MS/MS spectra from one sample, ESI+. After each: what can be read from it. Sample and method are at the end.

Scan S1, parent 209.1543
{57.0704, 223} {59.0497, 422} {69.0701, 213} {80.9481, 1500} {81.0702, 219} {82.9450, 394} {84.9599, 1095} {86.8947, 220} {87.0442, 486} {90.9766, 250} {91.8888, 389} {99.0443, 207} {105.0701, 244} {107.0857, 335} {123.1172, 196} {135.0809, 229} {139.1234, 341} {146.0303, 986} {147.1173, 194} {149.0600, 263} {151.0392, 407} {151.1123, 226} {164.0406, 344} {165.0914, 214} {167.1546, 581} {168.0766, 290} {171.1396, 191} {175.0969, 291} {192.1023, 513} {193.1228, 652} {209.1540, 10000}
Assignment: Ion formula probably C13H21O2+. This scan alone may not settle the call. tR 4.4 min.

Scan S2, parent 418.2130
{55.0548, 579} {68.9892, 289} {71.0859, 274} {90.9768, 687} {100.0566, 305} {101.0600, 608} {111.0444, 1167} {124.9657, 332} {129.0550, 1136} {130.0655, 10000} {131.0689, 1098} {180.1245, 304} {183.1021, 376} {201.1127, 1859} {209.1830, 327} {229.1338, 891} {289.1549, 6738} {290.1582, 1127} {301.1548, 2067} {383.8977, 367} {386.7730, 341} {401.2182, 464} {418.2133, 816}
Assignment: C25H28N3O3+; most likely C25H27N3O3 as [M+H]+. No structure assigned. Confidence 0.85. tR 4.5 min.
Peak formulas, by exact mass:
- m/z 418.2133 precursor
- m/z 301.1548 C17H21N2O3+
- m/z 289.1549 C16H21N2O3+
- m/z 229.1338 C14H17N2O+
- m/z 130.0655 C9H8N+
- m/z 129.0550 C6H9O3+
- m/z 111.0444 C6H7O2+
- m/z 101.0600 C5H9O2+
- m/z 55.0548 C4H7+

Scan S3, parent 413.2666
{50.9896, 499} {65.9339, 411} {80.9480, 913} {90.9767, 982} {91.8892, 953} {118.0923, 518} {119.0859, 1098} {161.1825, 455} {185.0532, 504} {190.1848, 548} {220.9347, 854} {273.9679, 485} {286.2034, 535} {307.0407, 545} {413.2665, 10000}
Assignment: Ion formula probably C24H38NaO4+. This scan alone may not settle the call. tR 4.5 min.

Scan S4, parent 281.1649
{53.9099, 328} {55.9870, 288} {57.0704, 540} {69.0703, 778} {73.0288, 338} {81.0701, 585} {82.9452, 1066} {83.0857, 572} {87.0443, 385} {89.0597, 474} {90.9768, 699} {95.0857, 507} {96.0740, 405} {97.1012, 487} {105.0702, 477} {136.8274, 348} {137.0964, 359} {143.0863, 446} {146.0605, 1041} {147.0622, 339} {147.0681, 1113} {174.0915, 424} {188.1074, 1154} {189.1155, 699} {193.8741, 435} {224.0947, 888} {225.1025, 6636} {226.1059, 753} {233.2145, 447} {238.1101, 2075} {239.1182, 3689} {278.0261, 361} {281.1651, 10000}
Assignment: Ion formula probably C18H21N2O+. Confidence 0.73. tR 4.4 min.
Peak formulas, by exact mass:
- m/z 281.1651 precursor
- m/z 239.1182 C15H15N2O+ loss of C3H6
- m/z 238.1101 C15H14N2O+•
- m/z 225.1025 C14H13N2O+ loss of C4H8
- m/z 224.0947 C14H12N2O+•
- m/z 189.1155 C12H15NO+•
- m/z 188.1074 C12H14NO+ loss of C6H7N
- m/z 174.0915 C11H12NO+
- m/z 147.0681 C9H9NO+•
- m/z 146.0605 C9H8NO+
- m/z 143.0863 C11H11+
- m/z 137.0964 C9H13O+
- m/z 105.0702 C8H9+
- m/z 97.1012 C7H13+
- m/z 95.0857 C7H11+
- m/z 83.0857 C6H11+
- m/z 81.0701 C6H9+
- m/z 69.0703 C5H9+
- m/z 57.0704 C4H9+

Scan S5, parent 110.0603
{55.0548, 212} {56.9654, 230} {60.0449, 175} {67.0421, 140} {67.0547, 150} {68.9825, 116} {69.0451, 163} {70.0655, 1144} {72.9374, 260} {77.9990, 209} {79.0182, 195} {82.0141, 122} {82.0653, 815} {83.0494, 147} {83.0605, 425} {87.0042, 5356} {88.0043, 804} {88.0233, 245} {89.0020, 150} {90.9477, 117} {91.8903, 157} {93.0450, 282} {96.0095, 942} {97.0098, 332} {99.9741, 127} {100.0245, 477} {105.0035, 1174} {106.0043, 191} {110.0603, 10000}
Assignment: Ion formula probably C6H8NO+. The call may need more than this one scan. tR 4.5 min.

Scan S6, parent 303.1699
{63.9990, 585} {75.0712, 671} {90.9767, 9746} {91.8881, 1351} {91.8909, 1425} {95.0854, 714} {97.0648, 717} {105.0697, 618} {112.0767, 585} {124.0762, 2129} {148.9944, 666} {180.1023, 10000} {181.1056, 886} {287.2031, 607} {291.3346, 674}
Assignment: C17H23N2O3+; most likely C17H22N2O3 as [M+H]+. No structure assigned. Much of the strong signal is not assigned to this ion. tR 4.5 min.

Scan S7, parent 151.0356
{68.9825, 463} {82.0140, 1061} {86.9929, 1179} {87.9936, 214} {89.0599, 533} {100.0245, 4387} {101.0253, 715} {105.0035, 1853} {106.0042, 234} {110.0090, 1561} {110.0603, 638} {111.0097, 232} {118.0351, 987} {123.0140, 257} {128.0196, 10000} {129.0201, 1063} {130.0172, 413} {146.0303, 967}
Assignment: Likely magnesium adduct ion: MgC5H7N2O2+. Confidence 0.79. tR 4.5 min.

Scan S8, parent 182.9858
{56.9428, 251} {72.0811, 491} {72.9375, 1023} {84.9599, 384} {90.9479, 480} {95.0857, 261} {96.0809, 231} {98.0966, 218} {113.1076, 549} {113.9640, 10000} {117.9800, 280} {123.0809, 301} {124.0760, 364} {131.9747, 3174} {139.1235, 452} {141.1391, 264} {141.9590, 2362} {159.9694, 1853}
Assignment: Likely inorganic or metal-containing ion. Confidence 0.80. tR 4.4 min.

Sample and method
Organism or sample type: Homo sapiens
MS platform: Q Exactive
Preparation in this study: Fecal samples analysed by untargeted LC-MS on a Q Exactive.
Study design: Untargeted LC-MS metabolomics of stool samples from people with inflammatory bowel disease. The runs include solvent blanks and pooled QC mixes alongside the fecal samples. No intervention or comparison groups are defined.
Material: feces
Clinical group: inflammatory bowel disease
Study: IBD Stool Samples Metabolomics
